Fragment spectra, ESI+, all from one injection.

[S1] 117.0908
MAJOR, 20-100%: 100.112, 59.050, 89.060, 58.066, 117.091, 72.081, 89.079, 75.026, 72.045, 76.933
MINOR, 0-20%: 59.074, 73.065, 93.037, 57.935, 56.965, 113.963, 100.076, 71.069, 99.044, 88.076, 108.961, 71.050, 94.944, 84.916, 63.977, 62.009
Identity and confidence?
Tentative composition C6H13O2+. Much of the strong signal is not assigned to this ion. Retention 859 s.

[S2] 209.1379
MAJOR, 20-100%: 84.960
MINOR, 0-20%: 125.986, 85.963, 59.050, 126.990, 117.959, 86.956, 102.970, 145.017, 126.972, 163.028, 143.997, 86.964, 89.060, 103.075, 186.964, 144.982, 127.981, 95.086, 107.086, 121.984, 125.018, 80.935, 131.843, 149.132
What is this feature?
Ion formula C9H21O5+; adduct and structure open. Much of the strong signal is not assigned to this ion. Retention 860 s.

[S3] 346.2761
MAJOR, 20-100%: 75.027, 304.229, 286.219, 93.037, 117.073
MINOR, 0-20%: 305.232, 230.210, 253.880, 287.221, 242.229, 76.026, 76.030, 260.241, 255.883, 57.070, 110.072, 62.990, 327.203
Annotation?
Neutral losses: C3H6 to 304.229. Formula candidates: C19H40NO2S+ (76% of fragment height). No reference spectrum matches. Retention 860 s.

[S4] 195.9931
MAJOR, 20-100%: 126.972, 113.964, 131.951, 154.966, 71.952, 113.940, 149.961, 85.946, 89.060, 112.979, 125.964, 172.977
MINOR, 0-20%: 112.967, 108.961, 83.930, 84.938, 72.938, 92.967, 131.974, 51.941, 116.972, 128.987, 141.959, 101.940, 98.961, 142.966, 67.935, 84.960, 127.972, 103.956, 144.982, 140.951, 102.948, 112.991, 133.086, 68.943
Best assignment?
Likely inorganic or metal-containing ion. Retention 856 s.

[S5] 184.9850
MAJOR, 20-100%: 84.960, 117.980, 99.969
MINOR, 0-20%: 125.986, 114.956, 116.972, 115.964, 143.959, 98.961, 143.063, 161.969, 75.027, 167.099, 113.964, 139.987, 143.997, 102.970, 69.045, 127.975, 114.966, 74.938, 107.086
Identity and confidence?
Likely inorganic or metal-containing ion. Retention 859 s.

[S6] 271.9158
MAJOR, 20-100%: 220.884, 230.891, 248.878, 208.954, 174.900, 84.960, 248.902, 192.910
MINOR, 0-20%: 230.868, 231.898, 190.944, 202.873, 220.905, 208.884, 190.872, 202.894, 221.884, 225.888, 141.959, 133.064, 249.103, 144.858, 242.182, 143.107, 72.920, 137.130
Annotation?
Likely inorganic or metal-containing ion. Retention 861 s.

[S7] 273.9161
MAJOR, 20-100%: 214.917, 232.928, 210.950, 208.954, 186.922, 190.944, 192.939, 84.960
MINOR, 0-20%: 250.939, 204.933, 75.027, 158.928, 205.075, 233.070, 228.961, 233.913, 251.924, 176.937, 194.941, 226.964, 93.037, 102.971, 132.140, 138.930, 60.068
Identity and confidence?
Likely inorganic or metal-containing ion. Retention 857 s.

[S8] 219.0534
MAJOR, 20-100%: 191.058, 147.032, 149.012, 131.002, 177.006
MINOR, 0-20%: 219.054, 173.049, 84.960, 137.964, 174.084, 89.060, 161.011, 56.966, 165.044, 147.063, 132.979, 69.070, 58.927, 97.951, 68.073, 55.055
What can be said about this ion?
Probably not a sample metabolite as such: calcium adduct ion, CaC7H15O5+. Retention 858 s.

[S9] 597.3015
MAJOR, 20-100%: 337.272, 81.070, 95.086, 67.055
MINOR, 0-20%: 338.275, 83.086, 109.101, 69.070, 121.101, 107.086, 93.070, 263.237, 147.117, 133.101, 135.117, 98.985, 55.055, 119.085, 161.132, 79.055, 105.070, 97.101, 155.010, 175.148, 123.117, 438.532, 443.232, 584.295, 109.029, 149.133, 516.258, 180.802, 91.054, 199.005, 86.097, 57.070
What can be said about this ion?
Likely the lipid LPI 18:2 (C27H49O12P, [M+H]+). Retention 859 s.
Peak assignments: 337.272 = C21H37O3+ | 263.237 = C18H31O+ | 147.117 = C11H15+ | 133.101 = C10H13+ | 121.101 = C9H13+ | 109.101 = C8H13+ | 107.086 = C8H11+ | 95.086 = C7H11+ | 93.070 = C7H9+ | 83.086 = C6H11+ | 81.070 = C6H9+ | 69.070 = C5H9+ | 67.055 = C5H7+

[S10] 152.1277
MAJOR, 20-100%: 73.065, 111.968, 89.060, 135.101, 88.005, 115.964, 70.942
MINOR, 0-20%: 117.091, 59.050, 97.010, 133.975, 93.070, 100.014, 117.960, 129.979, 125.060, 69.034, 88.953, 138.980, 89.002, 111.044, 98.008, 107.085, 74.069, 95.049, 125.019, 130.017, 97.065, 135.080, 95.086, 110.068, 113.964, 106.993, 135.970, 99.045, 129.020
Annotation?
Tentatively 2-(2-Ethoxyethoxy)ethanol, CCOCCOCCO (C6H14O3, [M+NH4]+). A better scan would help confirm this. Retention 860 s.
Peak assignments: 135.101 = C6H15O3+ (NH3 lost) | 117.091 = C6H13O2+ (H2O + NH3 lost) | 89.060 = C4H9O2+ (C2H9NO lost) | 73.065 = C4H9O+ (C2H9NO2 lost) | 69.034 = C4H5O+ (C2H13NO2 lost) | 59.050 = C3H7O+ (C3H11NO2 lost)
Chance of each structure for C6H14O3 [M+NH4]+: 0.61 2-(2-Ethoxyethoxy)ethanol, CCOCCOCCO | 0.39 none of these

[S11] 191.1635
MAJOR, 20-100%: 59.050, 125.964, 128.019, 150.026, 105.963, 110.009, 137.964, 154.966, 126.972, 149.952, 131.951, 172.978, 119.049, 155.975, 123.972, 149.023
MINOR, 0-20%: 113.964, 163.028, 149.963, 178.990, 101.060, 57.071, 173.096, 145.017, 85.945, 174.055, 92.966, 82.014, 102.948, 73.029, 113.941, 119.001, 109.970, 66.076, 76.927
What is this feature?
Ion formula C10H23O3+; adduct and structure open. A better scan would help confirm this. Much of the strong signal is not assigned to this ion. Retention 859 s.

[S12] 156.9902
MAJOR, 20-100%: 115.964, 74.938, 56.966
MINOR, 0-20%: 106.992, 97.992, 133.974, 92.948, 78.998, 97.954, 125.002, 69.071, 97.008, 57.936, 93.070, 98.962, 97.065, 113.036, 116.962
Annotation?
Likely inorganic or metal-containing ion. A better scan would help confirm this. Retention 857 s.

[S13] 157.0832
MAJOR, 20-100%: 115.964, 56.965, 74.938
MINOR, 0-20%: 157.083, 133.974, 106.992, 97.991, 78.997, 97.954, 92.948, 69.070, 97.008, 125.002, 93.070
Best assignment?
Tentative composition C6H14NaO3+. Another ion of the same compound would help confirm this. Much of the strong signal is not assigned to this ion. Retention 856 s.

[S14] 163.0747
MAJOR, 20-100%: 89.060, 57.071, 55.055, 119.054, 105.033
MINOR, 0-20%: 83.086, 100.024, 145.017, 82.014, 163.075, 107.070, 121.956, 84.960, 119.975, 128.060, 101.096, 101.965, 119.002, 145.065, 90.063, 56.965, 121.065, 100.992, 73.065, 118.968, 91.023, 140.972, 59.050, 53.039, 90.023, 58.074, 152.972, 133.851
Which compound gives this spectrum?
Ion formula C10H11O2+; adduct and structure open. A better scan would help confirm this. Retention 855 s.

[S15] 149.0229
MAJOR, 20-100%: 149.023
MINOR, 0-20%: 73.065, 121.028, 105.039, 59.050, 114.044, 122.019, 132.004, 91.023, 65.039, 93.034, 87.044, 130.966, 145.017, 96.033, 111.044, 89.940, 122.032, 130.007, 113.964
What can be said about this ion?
Ion formula C8H5O3+; adduct and structure open. May be an in-source fragment. Retention 859 s.

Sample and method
Listed for the study as a whole: Bacteria, Fungi
Acquired on: Q Exactive Plus
Material: building material coupon swab
Setting: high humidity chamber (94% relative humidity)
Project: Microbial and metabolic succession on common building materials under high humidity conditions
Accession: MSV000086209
